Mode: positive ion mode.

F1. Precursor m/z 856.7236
264.2685:100[C18H34N+] 184.0740:22[C9H12O4+•] 252.2683:21[C17H34N+] 87.0443:20[C4H7O2+] 81.0704:18[C6H9+] 67.0547:10[C5H7+] 95.0855:10[C7H11+] 59.0497:9[C3H7O+] 265.2727:9 60.0449:9[C2H6NO+] 57.0705:8[C4H9+] 109.1011:7[C8H13+] 658.6498:7[C44H84NO2+ loss of C6H14O7] 85.1016:7[C6H13+] 784.0517:6 97.1003:6[C7H13+] 381.1996:6 759.6136:6 495.8113:5 64.9778:5 90.9769:5 73.0649:5[C4H9O+] 79.9631:5 71.0858:4[C5H11+] 50.9989:4
Call: A weak lead: HexCer 44:1;O3, C50H97NO9, [M+H]+. A better scan would help confirm this. Confidence 0.68. RT 446 s.

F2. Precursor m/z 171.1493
171.1492:100[C9H19N2O+ precursor] 89.0710:77[C3H9N2O+ loss of C6H10] 72.0447:47[C3H6NO+ loss of C6H13N] 83.0857:15[C6H11+ loss of C3H8N2O] 55.0547:6[C4H7+ loss of C5H12N2O] 111.0917:5[C6H11N2+ loss of C3H8O] 154.1339:5 59.0610:4[C2H7N2+ loss of C7H12O] 113.1071:4[C6H13N2+ loss of C3H6O] 111.0804:3 128.1435:2 148.9774:2 83.0605:2 62.9822:2 128.1176:2 69.0704:2
Call: Ion C9H19N2O+, likely [M+H]+ of C9H18N2O; structure open. Confidence 0.89. RT 453 s.
Structure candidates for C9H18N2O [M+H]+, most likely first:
  3-Cyclohexyl-1,1-dimethylurea, CN(C)C(=O)NC1CCCCC1: 28%
  something else: 72%

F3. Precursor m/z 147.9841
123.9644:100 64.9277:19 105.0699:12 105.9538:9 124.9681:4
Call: Reads as inorganic or metal-containing ion. Confidence 0.80. RT 453 s.

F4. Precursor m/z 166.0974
124.0871:100[C6H10N3+ loss of C2H2O] 125.0822:73 122.0714:47[C6H8N3+ loss of C2H4O] 166.0975:41[C8H12N3O+ precursor] 83.0605:16[C4H7N2+ loss of C4H5NO] 148.0870:10[C8H10N3+ loss of H2O] 107.0604:7[C6H7N2+ loss of C2H5NO] 138.1025:4 123.0746:3 97.0761:3 95.0603:3 125.9723:3 123.0918:3 123.0666:3 149.0825:2 59.0608:2 109.0760:2
Call: Ion C8H12N3O+, likely [M+H]+ of C8H11N3O; structure open. Confidence 0.88. RT 450 s.
Structure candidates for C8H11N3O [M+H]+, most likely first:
  N-[(2-methylpyrimidin-4-yl)methyl]acetamide, CC(=O)NCc1ccnc(C)n1: 5%
  CC(=O)Cc1cnc(C)nc1N (in silico): 5%
  Cc1ncc(CCC=O)c(N)n1 (in silico): 3%
  something else: 87%

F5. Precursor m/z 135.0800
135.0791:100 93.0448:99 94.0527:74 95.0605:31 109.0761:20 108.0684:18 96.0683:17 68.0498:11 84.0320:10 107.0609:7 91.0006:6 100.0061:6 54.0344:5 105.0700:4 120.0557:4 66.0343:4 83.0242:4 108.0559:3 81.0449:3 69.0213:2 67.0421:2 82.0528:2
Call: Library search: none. Formula: undetermined. Mass differences fit HCN to 108.0684. Fragments with one fitting formula: 107.0609 C6H7N2+, 95.0605 C5H7N2+, 93.0448 C5H5N2+, 68.0498 C4H6N+. RT 454 s.

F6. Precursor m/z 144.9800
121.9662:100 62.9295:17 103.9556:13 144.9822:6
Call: Reads as inorganic or metal-containing ion. A better scan would help confirm this. Confidence 0.78. RT 455 s.

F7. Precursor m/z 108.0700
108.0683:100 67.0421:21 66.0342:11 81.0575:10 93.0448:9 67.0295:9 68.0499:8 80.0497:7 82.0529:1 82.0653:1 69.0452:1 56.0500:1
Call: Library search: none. Formula: undetermined. Fragments with one fitting formula: 93.0448 C5H5N2+, 80.0497 C5H6N+, 68.0499 C4H6N+, 67.0295 C3H3N2+, 66.0342 C4H4N+. RT 455 s.

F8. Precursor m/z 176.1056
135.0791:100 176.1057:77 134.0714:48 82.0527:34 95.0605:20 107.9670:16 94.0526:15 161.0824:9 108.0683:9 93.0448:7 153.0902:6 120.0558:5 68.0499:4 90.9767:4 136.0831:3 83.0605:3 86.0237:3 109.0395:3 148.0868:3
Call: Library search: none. Formula: undetermined. Fragments with one fitting formula: 134.0714 C7H8N3+. RT 448 s.

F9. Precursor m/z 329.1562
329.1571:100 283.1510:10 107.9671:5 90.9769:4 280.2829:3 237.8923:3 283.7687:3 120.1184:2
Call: Ion formula probably C14H26NaO7+. This ion alone may not settle the call. RT 452 s.

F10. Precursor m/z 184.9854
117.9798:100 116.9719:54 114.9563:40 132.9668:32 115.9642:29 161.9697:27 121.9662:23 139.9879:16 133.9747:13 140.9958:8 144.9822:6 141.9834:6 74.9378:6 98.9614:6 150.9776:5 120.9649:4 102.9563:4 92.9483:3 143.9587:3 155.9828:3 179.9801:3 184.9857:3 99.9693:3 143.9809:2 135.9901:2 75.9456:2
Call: Reads as inorganic or metal-containing ion. Confidence 0.80. RT 453 s.

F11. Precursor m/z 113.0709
83.0606:100[C4H7N2+ loss of CH2O] 113.0710:30[C5H9N2O+ precursor] 71.0608:16[C3H7N2+ loss of C2H2O] 54.0344:12[C3H4N+ loss of C2H5NO] 70.0655:10[C4H8N+ loss of HNCO] 69.0451:8[C3H5N2+ loss of C2H4O] 96.0808:7 72.0811:6 95.0605:5[C5H7N2+ loss of H2O] 58.0657:4[C3H8N+ loss of C2HNO] 70.0530:3 85.0763:3 89.0020:2 97.0763:2 68.0499:2
Call: Ion C5H9N2O+, likely [M+H]+ of C5H8N2O; structure open. Confidence 0.77. RT 454 s.

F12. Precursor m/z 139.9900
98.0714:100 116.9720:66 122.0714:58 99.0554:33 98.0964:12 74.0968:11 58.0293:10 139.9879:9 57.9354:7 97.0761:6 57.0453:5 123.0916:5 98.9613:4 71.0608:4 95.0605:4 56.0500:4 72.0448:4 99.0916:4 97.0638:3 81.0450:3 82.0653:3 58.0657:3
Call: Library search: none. Formula: undetermined. RT 449 s.

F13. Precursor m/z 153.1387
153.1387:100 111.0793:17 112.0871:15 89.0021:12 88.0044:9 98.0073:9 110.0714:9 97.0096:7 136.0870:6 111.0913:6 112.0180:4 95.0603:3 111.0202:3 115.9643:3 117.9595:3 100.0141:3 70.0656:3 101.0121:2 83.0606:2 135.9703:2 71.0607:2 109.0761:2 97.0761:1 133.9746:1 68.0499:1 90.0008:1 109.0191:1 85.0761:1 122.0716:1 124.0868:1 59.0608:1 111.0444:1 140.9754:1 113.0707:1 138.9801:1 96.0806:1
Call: The ion is C9H17N2+. A better scan would help confirm this. RT 452 s.

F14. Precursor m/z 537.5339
282.2786:100[C18H36NO+] 281.2945:31[C18H37N2+] 299.3049:19[C18H39N2O+] 283.2835:5 537.5341:3[C34H69N2O2+ precursor]
Call: [M+H]+ of C34H68N2O2; a weak lead is N-[2-(hexadecanoylamino)ethyl]hexadecanamide, CCCCCCCCCCCCCCCC(=O)NCCNC(=O)CCCCCCCCCCCCCCC or something close to it. Likely class: Fatty Acyls. Confidence 0.68. RT 448 s.
Structure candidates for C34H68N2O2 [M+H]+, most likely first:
  N-[2-(hexadecanoylamino)ethyl]hexadecanamide, CCCCCCCCCCCCCCCC(=O)NCCNC(=O)CCCCCCCCCCCCCCC: 68%
  something else: 32%

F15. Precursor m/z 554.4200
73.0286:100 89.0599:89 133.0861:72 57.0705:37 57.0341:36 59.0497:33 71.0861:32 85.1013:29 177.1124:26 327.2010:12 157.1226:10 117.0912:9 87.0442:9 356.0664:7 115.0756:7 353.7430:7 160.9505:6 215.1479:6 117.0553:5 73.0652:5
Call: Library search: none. Candidate ion formulas, none certain: C28H61NO7P+ (88% of fragment height). Fragments with one fitting formula: 157.1226 C9H17O2+, 117.0912 C6H13O2+, 117.0553 C5H9O3+, 115.0756 C6H11O2+, 89.0599 C4H9O2+, 87.0442 C4H7O2+, 85.1013 C6H13+, 73.0286 C3H5O2+, 71.0861 C5H11+, 59.0497 C3H7O+, 57.0705 C4H9+, 57.0341 C3H5O+. RT 449 s.

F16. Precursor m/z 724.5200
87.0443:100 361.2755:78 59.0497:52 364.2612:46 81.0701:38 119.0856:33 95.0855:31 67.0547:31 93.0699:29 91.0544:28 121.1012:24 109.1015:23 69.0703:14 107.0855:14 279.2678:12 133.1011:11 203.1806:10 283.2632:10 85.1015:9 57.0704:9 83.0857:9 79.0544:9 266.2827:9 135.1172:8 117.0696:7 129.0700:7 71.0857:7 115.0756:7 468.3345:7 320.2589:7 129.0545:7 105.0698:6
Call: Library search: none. Candidate ion formulas, none certain: C37H74NO12+ (100% of fragment height). Top candidate: [M+NH4]+ of C37H70O12. If C37H74NO12+: assigned ions: 361.2755 C23H37O3+, 320.2589 C20H34NO2+, 283.2632 C18H35O2+, 279.2678 C19H35O+, 203.1806 C15H23+, 135.1172 C10H15+, 129.0700 C10H9+, 129.0545 C6H9O3+, 119.0856 C9H11+, 117.0696 C9H9+, 115.0756 C6H11O2+, 109.1015 C8H13+, 107.0855 C8H11+, 105.0698 C8H9+, 95.0855 C7H11+, 93.0699 C7H9+, 91.0544 C7H7+, 87.0443 C4H7O2+, 85.1015 C6H13+, 83.0857 C6H11+, 81.0701 C6H9+, 79.0544 C6H7+, 71.0857 C5H11+, 69.0703 C5H9+, 67.0547 C5H7+, 59.0497 C3H7O+, 57.0704 C4H9+. RT 454 s.

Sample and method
Organism or sample type: Homo sapiens
Mass spectrometer: Q Exactive
Method: C18 positive ESI, Q Exactive
Material: oral cavity
Clinical group: healthy
Extract: ethanol-water (9:1)
Dataset: Amerindians UrbanizationGradient
Accession: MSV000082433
